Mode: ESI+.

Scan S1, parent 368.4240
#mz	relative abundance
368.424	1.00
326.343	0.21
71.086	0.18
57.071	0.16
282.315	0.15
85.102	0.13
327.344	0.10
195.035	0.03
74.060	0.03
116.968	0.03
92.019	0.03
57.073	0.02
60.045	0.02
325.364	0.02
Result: The ion is C25H54N+. RT 9.6 min.

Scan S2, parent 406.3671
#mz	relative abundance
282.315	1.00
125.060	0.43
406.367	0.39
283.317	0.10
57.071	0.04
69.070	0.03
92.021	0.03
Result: The ion is C26H48NO2+. RT 9.6 min.

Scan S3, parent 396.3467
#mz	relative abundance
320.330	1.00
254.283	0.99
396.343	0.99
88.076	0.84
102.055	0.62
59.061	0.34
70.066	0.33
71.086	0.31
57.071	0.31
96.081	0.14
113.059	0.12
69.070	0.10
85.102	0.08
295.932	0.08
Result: The ion is C24H46NO3+. RT 9.6 min.
Assigned peaks: 113.059 C6H9O2+; 102.055 C4H8NO2+; 96.081 C6H10N+; 88.076 C4H10NO+; 85.102 C6H13+; 71.086 C5H11+; 70.066 C4H8N+; 69.070 C5H9+; 57.071 C4H9+

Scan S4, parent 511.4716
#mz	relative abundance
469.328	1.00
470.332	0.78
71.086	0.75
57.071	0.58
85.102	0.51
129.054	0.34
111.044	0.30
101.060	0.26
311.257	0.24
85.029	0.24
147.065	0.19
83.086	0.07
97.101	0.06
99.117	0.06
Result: The ion is C32H63O4+. Likely class: Fatty Acyls. RT 9.6 min.
Assigned peaks: 147.065 C6H11O4+; 129.054 C6H9O3+; 111.044 C6H7O2+; 101.060 C5H9O2+; 99.117 C7H15+; 97.101 C7H13+; 85.102 C6H13+; 85.029 C4H5O2+; 83.086 C6H11+; 71.086 C5H11+; 57.071 C4H9+

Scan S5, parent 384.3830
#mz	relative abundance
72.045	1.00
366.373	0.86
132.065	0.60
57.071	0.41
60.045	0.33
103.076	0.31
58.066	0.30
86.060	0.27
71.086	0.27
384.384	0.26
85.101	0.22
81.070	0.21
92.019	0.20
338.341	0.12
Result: Ion C24H50NO2+, likely [M+H]+ of C24H49NO2; structure open. RT 9.6 min.
Assigned peaks: 384.384 C24H50NO2+ (precursor); 366.373 C24H48NO+ (H2O lost); 338.341 C22H44NO+ (C2H6O lost); 103.076 C5H11O2+; 86.060 C4H8NO+; 85.101 C6H13+; 81.070 C6H9+; 72.045 C3H6NO+; 71.086 C5H11+; 60.045 C2H6NO+; 58.066 C3H8N+; 57.071 C4H9+

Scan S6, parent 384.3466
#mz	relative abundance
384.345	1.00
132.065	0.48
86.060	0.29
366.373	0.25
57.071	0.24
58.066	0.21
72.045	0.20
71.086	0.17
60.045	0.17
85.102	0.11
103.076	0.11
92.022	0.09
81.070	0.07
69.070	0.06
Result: Small ions: 132.065 C5H10NO3+, 103.076 C5H11O2+, 86.060 C4H8NO+, 85.102 C6H13+, 81.070 C6H9+, 72.045 C3H6NO+, 71.086 C5H11+, 69.070 C5H9+. RT 9.6 min.

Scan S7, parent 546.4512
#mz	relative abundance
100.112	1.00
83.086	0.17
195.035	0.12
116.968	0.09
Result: Candidate ion formulas, none certain: C34H60NO4+ (54% of fragment height). Under C34H60NO4+: fragment formulas: 100.112 C6H14N+, 83.086 C6H11+. RT 9.6 min.

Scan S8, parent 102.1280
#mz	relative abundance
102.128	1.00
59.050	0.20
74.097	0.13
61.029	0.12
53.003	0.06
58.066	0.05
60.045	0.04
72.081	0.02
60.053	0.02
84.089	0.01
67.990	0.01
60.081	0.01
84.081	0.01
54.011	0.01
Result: Tentative composition C6H16N+. RT 9.7 min.

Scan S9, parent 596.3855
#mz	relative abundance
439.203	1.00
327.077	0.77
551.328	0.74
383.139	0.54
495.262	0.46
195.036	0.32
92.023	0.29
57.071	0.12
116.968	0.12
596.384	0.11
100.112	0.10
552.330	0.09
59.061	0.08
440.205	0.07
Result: Small ions: 100.112 C6H14N+, 59.061 C2H7N2+, 57.071 C4H9+. RT 9.7 min.

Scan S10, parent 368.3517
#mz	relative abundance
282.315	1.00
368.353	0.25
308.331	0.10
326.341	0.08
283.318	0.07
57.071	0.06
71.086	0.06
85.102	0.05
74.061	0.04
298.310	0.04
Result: Ion C23H46NO2+, likely [M+H]+ of C23H45NO2; structure open. RT 9.7 min.
Assigned peaks: 368.353 C23H46NO2+ (precursor); 308.331 C21H42N+ (C2H4O2 lost); 282.315 C19H40N+ (C4H6O2 lost); 85.102 C6H13+; 74.061 C3H8NO+; 71.086 C5H11+; 57.071 C4H9+

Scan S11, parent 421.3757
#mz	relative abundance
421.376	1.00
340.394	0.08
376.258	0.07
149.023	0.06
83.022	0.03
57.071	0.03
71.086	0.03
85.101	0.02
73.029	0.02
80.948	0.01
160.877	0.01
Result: Small ions: 85.101 C6H13+, 73.029 C3H5O2+, 71.086 C5H11+. RT 9.7 min.

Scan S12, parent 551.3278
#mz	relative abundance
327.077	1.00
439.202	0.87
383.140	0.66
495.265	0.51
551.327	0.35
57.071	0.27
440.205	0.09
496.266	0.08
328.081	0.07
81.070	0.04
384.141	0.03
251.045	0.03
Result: The ion is C34H48O4P+. RT 9.7 min.

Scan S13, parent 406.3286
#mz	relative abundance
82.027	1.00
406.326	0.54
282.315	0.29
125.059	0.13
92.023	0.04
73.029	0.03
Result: Candidate ion formulas, none certain: C23H45NNaO3+ (77% of fragment height). Small ions: 125.059 C7H9O2+. RT 9.7 min.

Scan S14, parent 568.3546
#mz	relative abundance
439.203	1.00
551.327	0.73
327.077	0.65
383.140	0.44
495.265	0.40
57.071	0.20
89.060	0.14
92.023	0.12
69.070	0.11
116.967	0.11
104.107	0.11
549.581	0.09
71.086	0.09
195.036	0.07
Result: Ion C34H51NO4P+, likely [M+NH4]+ of C34H47O4P; structure open. Likely class: Organic phosphoric acids and derivatives. RT 9.7 min.
Assigned peaks: 495.265 C30H40O4P+ (C4H11N lost); 439.203 C26H32O4P+; 383.140 C22H24O4P+; 71.086 C5H11+; 69.070 C5H9+; 57.071 C4H9+
Structure candidates for C34H47O4P [M+NH4]+, most likely first: 0.44 bis(2,4-ditert-butylphenyl) phenyl phosphate, CC(C)(C)c1ccc(OP(=O)(Oc2ccccc2)Oc2ccc(C(C)(C)C)cc2C(C)(C)C)c(C(C)(C)C)c1; 0.04 CC(C)(C)c1ccc(OP(=O)(Oc2ccc(C(C)(C)C)cc2)Oc2ccc(C(C)(C)C)cc2C(C)(C)C)cc1 (in silico); 0.52 something else

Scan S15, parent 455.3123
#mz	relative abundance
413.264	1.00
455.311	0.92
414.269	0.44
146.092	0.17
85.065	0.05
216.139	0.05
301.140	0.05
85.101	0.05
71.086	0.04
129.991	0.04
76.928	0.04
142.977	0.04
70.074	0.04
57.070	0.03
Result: Ion C27H44NaO4+, likely [M+Na]+ of C27H44O4; structure open. RT 9.7 min.

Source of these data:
Organism: Homo sapiens
Mass spectrometer: Q-Exactive MS
Study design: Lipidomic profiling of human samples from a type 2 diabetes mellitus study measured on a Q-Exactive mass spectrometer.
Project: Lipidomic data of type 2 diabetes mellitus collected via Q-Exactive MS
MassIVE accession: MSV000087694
